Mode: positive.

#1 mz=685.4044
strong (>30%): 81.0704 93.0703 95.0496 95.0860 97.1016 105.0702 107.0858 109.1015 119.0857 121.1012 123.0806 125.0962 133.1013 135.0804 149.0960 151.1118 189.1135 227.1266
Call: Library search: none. No formula scored well. Low-mass fragments fit 151.1118 C10H15O+, 119.0857 C9H11+, 109.1015 C8H13+, 107.0858 C8H11+, 105.0702 C8H9+, 97.1016 C7H13+, 95.0860 C7H11+, 95.0496 C6H7O+, 93.0703 C7H9+, 81.0704 C6H9+. RT = 5.1 min

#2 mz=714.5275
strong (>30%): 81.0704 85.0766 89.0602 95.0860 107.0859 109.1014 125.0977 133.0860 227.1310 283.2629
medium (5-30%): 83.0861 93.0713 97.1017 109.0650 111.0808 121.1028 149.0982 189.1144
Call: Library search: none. No formula scored well. Low-mass fragments fit 111.0808 C7H11O+, 109.1014 C8H13+, 109.0650 C7H9O+, 107.0859 C8H11+, 97.1017 C7H13+, 95.0860 C7H11+, 89.0602 C4H9O2+, 85.0766 C4H9N2+, 83.0861 C6H11+, 81.0704 C6H9+. Commonly read as 89.0602 (polyethylene glycol unit), though other structures fit. RT = 5.8 min

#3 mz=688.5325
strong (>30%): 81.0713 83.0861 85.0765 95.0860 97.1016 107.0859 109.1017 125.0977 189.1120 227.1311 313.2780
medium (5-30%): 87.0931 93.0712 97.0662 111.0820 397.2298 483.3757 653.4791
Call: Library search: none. No formula scored well. Low-mass fragments fit 109.1017 C8H13+, 107.0859 C8H11+, 97.1016 C7H13+, 95.0860 C7H11+, 85.0765 C4H9N2+, 83.0861 C6H11+. RT = 6.1 min

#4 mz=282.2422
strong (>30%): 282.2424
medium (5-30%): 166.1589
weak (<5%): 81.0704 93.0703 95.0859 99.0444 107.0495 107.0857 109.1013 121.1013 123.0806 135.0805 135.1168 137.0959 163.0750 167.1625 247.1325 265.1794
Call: Best ion formula, uncertain: C17H32NO2+. RT = 3.9 min.
Fragment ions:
282.2424 = C17H32NO2+ precursor
166.1589 = C11H20N+
137.0959 = C9H13O+
135.1168 = C10H15+
109.1013 = C8H13+
107.0857 = C8H11+
107.0495 = C7H7O+
99.0444 = C5H7O2+
95.0859 = C7H11+
93.0703 = C7H9+
81.0704 = C6H9+

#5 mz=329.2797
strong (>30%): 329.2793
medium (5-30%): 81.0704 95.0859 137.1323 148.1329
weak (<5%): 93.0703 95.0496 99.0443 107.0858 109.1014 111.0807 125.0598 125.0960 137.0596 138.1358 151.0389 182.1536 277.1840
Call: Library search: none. Formula candidates: C18H37N2O3+ (91% of fragment height). Top candidate: [M+H]+ of C18H36N2O3. Assuming C18H37N2O3+: fragments: 182.1536 C11H20NO+, 148.1329 C7H18NO2+, 137.1323 C10H17+, 137.0596 C8H9O2+, 125.0598 C7H9O2+, 111.0807 C7H11O+, 109.1014 C8H13+, 107.0858 C8H11+, 99.0443 C5H7O2+, 95.0859 C7H11+, 95.0496 C6H7O+, 93.0703 C7H9+, 81.0704 C6H9+. RT = 3.0 min

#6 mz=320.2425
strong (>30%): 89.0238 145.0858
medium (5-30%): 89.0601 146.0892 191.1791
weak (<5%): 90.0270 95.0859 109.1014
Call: [M+NH4]+ of C16H30O5; best candidate, uncertain: dibutyl 2-butoxybutanedioate, CCCCOC(=O)CC(OCCCC)C(=O)OCCCC. RT = 5.6 min.
Fragment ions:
191.1791 = C14H23+
145.0858 = C7H13O3+
109.1014 = C8H13+
95.0859 = C7H11+
89.0601 = C4H9O2+
89.0238 = C3H5O3+
Structure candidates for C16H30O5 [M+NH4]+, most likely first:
dibutyl 2-butoxybutanedioate, CCCCOC(=O)CC(OCCCC)C(=O)OCCCC: 0.51
bis(2-methylpropyl) 2-(2-methylpropoxy)butanedioate, CC(C)COC(=O)CC(OCC(C)C)C(=O)OCC(C)C: 0.15
bis(2-methylpropyl) 2-butoxybutanedioate, CCCCOC(CC(=O)OCC(C)C)C(=O)OCC(C)C: 0.04
none of these: 0.30

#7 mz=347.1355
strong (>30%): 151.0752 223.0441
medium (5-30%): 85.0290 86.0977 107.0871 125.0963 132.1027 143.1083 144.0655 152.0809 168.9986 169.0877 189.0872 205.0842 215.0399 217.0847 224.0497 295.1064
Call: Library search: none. No formula scored well. Low-mass fragments fit 144.0655 C6H10NO3+, 132.1027 C6H14NO2+, 85.0290 C4H5O2+. RT = 1.0 min

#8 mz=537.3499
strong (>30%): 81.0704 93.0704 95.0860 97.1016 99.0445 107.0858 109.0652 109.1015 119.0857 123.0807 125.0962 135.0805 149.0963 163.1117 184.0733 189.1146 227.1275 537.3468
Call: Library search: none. No formula scored well. Low-mass fragments fit 163.1117 C11H15O+, 119.0857 C9H11+, 109.1015 C8H13+, 109.0652 C7H9O+, 107.0858 C8H11+, 99.0445 C5H7O2+, 97.1016 C7H13+, 95.0860 C7H11+, 93.0704 C7H9+, 81.0704 C6H9+. RT = 4.5 min

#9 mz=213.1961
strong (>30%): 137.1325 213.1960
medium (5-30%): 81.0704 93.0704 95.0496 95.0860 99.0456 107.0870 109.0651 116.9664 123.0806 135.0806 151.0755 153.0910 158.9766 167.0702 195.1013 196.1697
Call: Best ion formula, uncertain: C12H25N2O+. RT = 1.6 min

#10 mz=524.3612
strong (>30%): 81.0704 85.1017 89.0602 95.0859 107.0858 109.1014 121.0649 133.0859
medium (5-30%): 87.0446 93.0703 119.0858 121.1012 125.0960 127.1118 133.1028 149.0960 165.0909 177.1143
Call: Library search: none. Formula candidates: C26H54NO7S+ (96% of fragment height). Low-mass fragments fit 127.1118 C8H15O+, 121.0649 C8H9O+, 119.0858 C9H11+, 109.1014 C8H13+, 107.0858 C8H11+, 95.0859 C7H11+, 93.0703 C7H9+, 89.0602 C4H9O2+, 87.0446 C4H7O2+, 85.1017 C6H13+, 81.0704 C6H9+. Commonly read as 89.0602 (polyethylene glycol unit), though other structures fit. RT = 5.4 min

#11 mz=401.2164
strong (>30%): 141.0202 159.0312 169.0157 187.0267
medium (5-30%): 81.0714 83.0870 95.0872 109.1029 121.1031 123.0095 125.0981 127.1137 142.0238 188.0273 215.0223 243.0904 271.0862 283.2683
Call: Composition C20H33O8+; not identified further. Another ion of the same compound would help confirm this. Much of the strong signal is not assigned to this ion. RT = 5.4 min

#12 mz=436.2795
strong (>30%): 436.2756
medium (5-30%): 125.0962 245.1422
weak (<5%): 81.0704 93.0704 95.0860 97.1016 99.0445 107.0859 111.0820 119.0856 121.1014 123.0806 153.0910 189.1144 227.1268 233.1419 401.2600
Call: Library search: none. Formula candidates: C23H38N3O5+ (86% of fragment height). Low-mass fragments fit 119.0856 C9H11+, 107.0859 C8H11+, 99.0445 C5H7O2+, 97.1016 C7H13+, 95.0860 C7H11+, 93.0704 C7H9+, 81.0704 C6H9+. RT = 4.1 min

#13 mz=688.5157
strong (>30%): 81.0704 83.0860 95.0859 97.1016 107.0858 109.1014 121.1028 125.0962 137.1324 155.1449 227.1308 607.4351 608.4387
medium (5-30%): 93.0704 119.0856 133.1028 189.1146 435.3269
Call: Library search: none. No formula scored well. Low-mass fragments fit 137.1324 C10H17+, 119.0856 C9H11+, 109.1014 C8H13+, 107.0858 C8H11+, 97.1016 C7H13+, 95.0859 C7H11+, 93.0704 C7H9+, 83.0860 C6H11+, 81.0704 C6H9+. RT = 5.7 min

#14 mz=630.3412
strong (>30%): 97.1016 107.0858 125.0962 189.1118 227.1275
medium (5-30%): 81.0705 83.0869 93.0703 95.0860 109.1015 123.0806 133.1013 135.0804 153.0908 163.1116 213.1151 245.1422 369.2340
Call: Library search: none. Formula candidates: C38H48NO7+ (91% of fragment height). Low-mass fragments fit 109.1015 C8H13+, 107.0858 C8H11+, 97.1016 C7H13+, 95.0860 C7H11+, 93.0703 C7H9+, 81.0705 C6H9+. RT = 4.9 min

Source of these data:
Listed for the study as a whole: Homo sapiens, environmental samples
Acquired on: Orbitrap (Q-Exactive)
Preparation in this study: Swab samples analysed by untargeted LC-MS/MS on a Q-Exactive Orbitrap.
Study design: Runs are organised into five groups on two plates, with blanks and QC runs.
Material: swab
Accession: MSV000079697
